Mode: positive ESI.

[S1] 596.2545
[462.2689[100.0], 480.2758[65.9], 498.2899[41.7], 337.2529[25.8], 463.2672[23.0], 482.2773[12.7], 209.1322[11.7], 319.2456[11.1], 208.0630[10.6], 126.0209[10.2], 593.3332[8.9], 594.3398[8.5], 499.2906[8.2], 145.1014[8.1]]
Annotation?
Tentatively 3-Sulfocholyltaurine, CC(CCC(=O)NCCS(=O)(=O)O)C1CCC2C3C(O)CC4CC(OS(=O)(=O)O)CCC4(C)C3CC(O)C12C or a related isomer (C26H45NO10S2, [M+H]+). RT 6.1 min.
Structure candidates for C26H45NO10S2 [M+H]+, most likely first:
3-Sulfocholyltaurine, CC(CCC(=O)NCCS(=O)(=O)O)C1CCC2C3C(O)CC4CC(OS(=O)(=O)O)CCC4(C)C3CC(O)C12C: 32%
CC(CCC(=O)NCCS(=O)(=O)O)C1CCC2C3C(OS(=O)(=O)O)CC4CC(O)CCC4(C)C3CC(O)C12C: 7%
CC(CCC(=O)NCCS(=O)(=O)O)C1CCC2C3C(OS(=O)(=O)O)C(O)C4CC(O)CCC4(C)C3CCC12C: 3%
not listed: 58%
Fragment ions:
126.0209: C2H8NO3S+
145.1014: C11H13+
208.0630: C7H14NO4S+
209.1322: C16H17+
463.2672: C23H43O7S+
498.2899: C26H44NO6S+ loss of H2O4S

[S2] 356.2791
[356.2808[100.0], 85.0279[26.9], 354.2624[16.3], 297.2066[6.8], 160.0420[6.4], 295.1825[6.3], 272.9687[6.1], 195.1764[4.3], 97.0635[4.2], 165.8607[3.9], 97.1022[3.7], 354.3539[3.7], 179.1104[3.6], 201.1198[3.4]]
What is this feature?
Best ion formula, uncertain: C20H38NO4+. RT 6.0 min.

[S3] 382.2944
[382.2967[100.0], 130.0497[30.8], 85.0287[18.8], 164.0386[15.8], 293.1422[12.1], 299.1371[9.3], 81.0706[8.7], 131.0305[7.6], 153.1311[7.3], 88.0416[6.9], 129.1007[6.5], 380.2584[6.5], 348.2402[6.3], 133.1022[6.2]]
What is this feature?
Best ion formula, uncertain: C22H40NO4+. RT 6.1 min.

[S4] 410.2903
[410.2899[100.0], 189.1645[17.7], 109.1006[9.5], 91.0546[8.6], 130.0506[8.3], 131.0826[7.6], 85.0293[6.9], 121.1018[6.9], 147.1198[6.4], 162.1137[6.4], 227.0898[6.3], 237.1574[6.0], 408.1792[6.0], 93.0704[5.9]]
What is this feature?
Best ion formula, uncertain: C23H40NO5+. RT 6.3 min.
Fragment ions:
85.0293: C4H5O2+
91.0546: C7H7+
93.0704: C7H9+
109.1006: C8H13+
121.1018: C9H13+
130.0506: C5H8NO3+
162.1137: C7H16NO3+
189.1645: C14H21+
227.0898: C11H15O5+
410.2899: C23H40NO5+ (precursor)

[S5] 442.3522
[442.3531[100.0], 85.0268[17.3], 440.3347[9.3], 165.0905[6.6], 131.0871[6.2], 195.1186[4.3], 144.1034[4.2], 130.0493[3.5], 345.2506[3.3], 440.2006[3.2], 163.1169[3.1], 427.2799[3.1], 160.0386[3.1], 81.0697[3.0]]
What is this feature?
Best ion formula, uncertain: C25H48NO5+. This scan alone may not settle the call. RT 6.0 min.
Fragment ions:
81.0697: C6H9+
85.0268: C4H5O2+
130.0493: C5H8NO3+
131.0871: C10H11+
144.1034: C7H14NO2+
165.0905: C10H13O2+
195.1186: C15H15+
442.3531: C25H48NO5+ (precursor)

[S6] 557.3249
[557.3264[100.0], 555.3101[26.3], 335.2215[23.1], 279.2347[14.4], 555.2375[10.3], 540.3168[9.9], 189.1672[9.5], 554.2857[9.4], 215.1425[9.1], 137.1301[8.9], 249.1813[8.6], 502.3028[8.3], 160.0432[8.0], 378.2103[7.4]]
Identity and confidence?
Best ion formula, uncertain: C28H49N2O7S+. Another ion of the same compound would help confirm this. RT 6.1 min.
Fragment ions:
160.0432: C6H10NO2S+
189.1672: C11H25S+
215.1425: C15H19O+
249.1813: C11H25N2O4+
279.2347: C18H31O2+
378.2103: C21H32NO3S+
557.3264: C28H49N2O7S+ (precursor)

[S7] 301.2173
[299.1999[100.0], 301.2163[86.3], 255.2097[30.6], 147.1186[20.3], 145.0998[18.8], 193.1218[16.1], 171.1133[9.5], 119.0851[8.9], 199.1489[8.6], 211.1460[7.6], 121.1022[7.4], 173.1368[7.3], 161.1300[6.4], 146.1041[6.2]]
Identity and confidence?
Likely formula C20H28O2 ([M+H]+, ion C20H29O2+). RT 6.2 min.

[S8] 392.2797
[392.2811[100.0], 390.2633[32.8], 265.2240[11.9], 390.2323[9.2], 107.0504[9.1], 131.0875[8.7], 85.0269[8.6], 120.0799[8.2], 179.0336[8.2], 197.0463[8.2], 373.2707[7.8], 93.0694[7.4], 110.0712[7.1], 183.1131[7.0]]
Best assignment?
Best ion formula, uncertain: C23H38NO4+. RT 6.1 min.

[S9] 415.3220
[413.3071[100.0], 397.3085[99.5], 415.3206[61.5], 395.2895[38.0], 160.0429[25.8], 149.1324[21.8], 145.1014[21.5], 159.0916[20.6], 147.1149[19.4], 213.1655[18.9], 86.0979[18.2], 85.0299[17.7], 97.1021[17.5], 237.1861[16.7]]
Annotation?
Neutral losses: H2O to 397.3085. Small ions: 145.1014 C11H13+, 97.1021 C7H13+, 86.0979 C5H12N+, 85.0299 C4H5O2+. Often a marker: 86.0979 (leucine or isoleucine immonium); isomers are possible. RT 6.1 min.

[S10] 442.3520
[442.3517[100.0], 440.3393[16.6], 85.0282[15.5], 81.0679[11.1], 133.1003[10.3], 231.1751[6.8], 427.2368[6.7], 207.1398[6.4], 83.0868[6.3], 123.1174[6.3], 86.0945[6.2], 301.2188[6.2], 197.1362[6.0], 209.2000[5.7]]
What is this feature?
Best ion formula, uncertain: C25H48NO5+. This scan alone may not settle the call. RT 6.2 min.

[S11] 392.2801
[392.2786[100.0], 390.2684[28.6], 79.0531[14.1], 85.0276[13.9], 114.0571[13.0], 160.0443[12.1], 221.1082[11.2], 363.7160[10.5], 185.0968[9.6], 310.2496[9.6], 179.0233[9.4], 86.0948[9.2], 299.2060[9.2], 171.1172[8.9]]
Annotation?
Best ion formula, uncertain: C23H38NO4+. This scan alone may not settle the call. RT 6.2 min.

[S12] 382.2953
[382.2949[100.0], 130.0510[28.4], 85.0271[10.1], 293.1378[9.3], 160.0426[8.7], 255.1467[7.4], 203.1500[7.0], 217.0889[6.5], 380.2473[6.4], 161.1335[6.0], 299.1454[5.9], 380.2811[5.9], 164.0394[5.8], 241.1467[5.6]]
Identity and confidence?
Best ion formula, uncertain: C22H40NO4+. This scan alone may not settle the call. RT 6.1 min.

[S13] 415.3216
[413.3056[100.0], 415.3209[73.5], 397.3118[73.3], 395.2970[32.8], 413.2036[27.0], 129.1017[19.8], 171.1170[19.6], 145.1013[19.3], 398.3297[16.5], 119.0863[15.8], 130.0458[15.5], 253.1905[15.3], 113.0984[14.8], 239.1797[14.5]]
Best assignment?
Neutral losses: H2O to 397.3118. RT 6.2 min.

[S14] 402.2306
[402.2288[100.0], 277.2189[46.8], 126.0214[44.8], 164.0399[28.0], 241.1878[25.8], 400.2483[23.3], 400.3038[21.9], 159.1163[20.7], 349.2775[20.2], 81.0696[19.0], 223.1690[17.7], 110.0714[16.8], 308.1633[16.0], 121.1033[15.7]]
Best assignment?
Composition C20H36NO5S+; not identified further. This scan alone may not settle the call. RT 6.1 min.
Fragment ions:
81.0696: C6H9+
126.0214: C2H8NO3S+
159.1163: C12H15+
223.1690: C14H23O2+
402.2288: C20H36NO5S+ (precursor)

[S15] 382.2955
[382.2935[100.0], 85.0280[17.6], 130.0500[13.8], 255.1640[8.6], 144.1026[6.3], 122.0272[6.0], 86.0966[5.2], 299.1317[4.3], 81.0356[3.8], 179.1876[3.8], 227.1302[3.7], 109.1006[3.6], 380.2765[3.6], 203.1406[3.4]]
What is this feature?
Best ion formula, uncertain: C22H40NO4+. This scan alone may not settle the call. RT 6.1 min.

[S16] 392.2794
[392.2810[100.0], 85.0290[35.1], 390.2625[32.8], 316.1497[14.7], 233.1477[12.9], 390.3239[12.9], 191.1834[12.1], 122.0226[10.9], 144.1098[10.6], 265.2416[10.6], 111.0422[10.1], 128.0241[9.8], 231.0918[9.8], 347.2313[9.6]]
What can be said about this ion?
Best ion formula, uncertain: C23H38NO4+. This scan alone may not settle the call. RT 6.2 min.

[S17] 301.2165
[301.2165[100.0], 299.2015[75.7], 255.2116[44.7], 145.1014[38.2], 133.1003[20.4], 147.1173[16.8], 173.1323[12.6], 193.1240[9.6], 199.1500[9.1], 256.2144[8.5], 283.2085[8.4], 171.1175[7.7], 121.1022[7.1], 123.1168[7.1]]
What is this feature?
Composition C20H29O2+; not identified further. RT 6.2 min.
Fragment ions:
121.1022: C9H13+
123.1168: C9H15+
133.1003: C10H13+
145.1014: C11H13+
147.1173: C11H15+
171.1175: C13H15+
173.1323: C13H17+
193.1240: C12H17O2+
199.1500: C15H19+
255.2116: C19H27+ loss of CH2O2
283.2085: C20H27O+ loss of H2O
301.2165: C20H29O2+ (precursor)

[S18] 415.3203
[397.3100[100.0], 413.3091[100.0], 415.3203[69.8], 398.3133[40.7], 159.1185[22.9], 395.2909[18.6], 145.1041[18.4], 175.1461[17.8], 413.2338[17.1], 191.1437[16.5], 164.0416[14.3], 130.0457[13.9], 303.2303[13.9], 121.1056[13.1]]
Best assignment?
Composition C27H43O3+; not identified further. RT 6.0 min.

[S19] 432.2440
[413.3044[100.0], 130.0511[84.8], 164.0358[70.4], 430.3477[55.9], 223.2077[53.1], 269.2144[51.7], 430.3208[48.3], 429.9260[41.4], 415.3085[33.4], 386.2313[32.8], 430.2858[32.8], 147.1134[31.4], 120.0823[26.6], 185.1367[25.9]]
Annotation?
Best ion formula, uncertain: C21H38NO6S+. This scan alone may not settle the call. RT 6.2 min.

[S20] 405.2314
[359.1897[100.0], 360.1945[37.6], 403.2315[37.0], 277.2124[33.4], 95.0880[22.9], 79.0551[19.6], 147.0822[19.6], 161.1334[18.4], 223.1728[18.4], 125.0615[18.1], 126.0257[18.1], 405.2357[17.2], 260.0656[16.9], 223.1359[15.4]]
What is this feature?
Best ion formula, uncertain: C20H37O6S+. Another ion of the same compound would help confirm this. RT 6.3 min.

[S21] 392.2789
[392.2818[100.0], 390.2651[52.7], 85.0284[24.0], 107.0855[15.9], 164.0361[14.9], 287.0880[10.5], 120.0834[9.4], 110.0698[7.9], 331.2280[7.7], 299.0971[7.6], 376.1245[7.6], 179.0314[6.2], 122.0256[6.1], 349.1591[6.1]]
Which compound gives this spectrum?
Best ion formula, uncertain: C23H38NO4+. This scan alone may not settle the call. RT 6.1 min.

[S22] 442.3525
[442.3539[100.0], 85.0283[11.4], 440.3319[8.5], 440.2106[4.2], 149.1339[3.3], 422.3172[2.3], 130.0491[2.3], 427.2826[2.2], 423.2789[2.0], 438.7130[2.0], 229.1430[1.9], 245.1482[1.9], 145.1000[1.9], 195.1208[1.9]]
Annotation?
Best ion formula, uncertain: C25H48NO5+. This scan alone may not settle the call. RT 6.0 min.

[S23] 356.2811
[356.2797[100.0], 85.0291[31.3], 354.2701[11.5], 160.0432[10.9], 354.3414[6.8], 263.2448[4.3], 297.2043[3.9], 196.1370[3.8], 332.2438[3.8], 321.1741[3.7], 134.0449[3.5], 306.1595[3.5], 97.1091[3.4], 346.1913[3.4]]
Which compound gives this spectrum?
Composition C20H38NO4+; not identified further. This scan alone may not settle the call. RT 6.0 min.

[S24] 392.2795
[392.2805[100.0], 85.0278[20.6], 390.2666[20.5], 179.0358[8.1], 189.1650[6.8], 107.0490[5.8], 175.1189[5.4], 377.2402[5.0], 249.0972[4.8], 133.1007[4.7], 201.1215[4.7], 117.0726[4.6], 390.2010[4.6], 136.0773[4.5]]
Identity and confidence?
Best ion formula, uncertain: C23H38NO4+. This scan alone may not settle the call. RT 6.1 min.

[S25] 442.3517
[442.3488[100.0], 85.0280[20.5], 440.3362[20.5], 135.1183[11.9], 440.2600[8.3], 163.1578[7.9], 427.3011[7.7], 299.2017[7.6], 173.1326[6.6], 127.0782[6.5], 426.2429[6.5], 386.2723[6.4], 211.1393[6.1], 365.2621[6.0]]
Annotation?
Best ion formula, uncertain: C25H48NO5+. This scan alone may not settle the call. RT 6.3 min.

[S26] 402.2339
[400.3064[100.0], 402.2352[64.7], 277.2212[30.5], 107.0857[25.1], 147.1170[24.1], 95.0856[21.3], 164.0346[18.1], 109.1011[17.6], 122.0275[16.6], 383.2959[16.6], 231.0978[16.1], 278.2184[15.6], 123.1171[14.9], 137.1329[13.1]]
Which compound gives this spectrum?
Best ion formula, uncertain: C20H36NO5S+. This scan alone may not settle the call. RT 6.2 min.
Fragment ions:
95.0856: C7H11+
107.0857: C8H11+
109.1011: C8H13+
122.0275: C3H8NO2S+
123.1171: C9H15+
137.1329: C10H17+
147.1170: C11H15+
164.0346: C8H6NO3+
277.2212: C15H33O2S+
402.2352: C20H36NO5S+ (precursor)

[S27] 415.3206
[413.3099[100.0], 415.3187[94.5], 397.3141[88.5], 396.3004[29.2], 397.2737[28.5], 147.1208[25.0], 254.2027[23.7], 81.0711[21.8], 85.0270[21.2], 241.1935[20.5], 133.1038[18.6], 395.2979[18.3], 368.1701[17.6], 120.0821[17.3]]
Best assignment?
Small ions: 81.0711 C6H9+. RT 6.2 min.

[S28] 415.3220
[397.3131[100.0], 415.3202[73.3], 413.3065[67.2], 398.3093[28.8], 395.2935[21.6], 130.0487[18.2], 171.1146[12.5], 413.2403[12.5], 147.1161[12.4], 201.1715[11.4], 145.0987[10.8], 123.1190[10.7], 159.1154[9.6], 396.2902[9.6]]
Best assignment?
Best ion formula, uncertain: C27H43O3+. RT 6.1 min.

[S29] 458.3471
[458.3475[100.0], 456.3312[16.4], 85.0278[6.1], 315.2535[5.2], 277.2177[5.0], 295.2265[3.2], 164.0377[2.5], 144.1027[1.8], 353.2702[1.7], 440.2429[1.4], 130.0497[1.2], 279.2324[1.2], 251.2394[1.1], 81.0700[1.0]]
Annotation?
Composition C25H48NO6+; not identified further. RT 6.3 min.

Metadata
Source: Mus musculus
Acquired on: maXis
Study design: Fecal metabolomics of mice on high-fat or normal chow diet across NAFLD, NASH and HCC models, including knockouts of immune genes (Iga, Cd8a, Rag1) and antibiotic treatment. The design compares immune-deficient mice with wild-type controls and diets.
This injection: health: NASH, obesity, HCC,CD8KO, ABX; antibiotics: ampicillin, vancomycin, neomycin, metronidazole; strain: C57Bl/6; method: reverse phase C18, ESI positive, maXis Impact HD; treatment: high-fat diet; time: 11 months; extract: ethanol-water (9:1); genotype: Cd8a knockout; material: feces
Study: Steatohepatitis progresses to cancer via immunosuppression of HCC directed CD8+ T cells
